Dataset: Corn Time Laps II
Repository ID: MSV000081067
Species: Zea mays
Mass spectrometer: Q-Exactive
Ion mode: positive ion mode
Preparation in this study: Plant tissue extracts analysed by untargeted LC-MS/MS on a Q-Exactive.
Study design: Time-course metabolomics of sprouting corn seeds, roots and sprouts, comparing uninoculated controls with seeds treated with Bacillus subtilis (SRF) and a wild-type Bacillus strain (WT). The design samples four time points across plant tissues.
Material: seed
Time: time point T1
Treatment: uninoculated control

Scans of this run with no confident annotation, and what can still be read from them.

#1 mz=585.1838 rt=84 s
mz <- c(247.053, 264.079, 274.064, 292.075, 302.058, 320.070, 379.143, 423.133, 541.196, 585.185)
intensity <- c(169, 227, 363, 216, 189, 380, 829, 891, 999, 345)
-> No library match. Formula: undetermined. Mass differences fit CO2 to 541.196, C6H10O5 to 423.133.

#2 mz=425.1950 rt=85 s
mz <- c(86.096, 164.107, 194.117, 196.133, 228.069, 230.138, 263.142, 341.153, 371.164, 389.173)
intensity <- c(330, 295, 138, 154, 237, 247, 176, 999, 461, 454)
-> Best ion formula, uncertain: C17H33N2O8S+. Estimated probability 0.57.
Peak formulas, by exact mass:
86.096 C5H12N+
164.107 C10H14NO+
194.117 C11H16NO2+
196.133 C11H18NO2+
228.069 C10H14NO3S+
230.138 C11H20NO4+
263.142 C11H23N2O3S+
341.153 C16H25N2O4S+
371.164 C17H27N2O5S+
389.173 C17H29N2O6S+

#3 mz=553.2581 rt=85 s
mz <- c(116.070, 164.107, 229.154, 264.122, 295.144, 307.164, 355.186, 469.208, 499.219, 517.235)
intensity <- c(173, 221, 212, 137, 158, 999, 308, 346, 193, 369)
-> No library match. Formula: undetermined. Mass differences fit C12H20O10 to 229.154. By mass alone: 164.107 C10H14NO+, 116.070 C5H10NO2+.

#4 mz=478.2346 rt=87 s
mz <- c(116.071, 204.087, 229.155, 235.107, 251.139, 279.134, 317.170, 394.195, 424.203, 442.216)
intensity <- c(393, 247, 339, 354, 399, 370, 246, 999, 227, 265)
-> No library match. Formula: undetermined. Mass differences fit 3 H2O to 424.203. By mass alone: 116.071 C5H10NO2+.

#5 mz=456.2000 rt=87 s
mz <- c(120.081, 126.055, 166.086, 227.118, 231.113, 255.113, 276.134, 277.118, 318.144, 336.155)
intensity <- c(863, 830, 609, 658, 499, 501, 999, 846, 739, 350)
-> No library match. Formula: undetermined. By mass alone: 120.081 C8H10N+.

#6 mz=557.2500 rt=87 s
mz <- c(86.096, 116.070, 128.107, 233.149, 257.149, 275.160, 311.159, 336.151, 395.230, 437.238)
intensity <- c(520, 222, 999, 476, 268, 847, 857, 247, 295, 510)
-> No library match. Formula: undetermined. By mass alone: 116.070 C5H10NO2+, 86.096 C5H12N+.

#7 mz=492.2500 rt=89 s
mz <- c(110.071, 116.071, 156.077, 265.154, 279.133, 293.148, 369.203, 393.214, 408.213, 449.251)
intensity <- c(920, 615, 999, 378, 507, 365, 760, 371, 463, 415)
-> Best ion formula, uncertain: C28H34N3O5+. This ion alone may not settle the call. Estimated probability 0.55.
Peak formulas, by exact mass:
110.071 C5H8N3+
116.071 C5H10NO2+
156.077 C6H10N3O2+
265.154 C14H21N2O3+
279.133 C14H19N2O4+
293.148 C15H21N2O4+
369.203 C21H27N3O3+•

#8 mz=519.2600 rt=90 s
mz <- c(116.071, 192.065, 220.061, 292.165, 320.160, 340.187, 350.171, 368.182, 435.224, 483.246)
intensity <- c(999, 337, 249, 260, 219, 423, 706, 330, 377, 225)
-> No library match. Formula: undetermined. By mass alone: 116.071 C5H10NO2+.
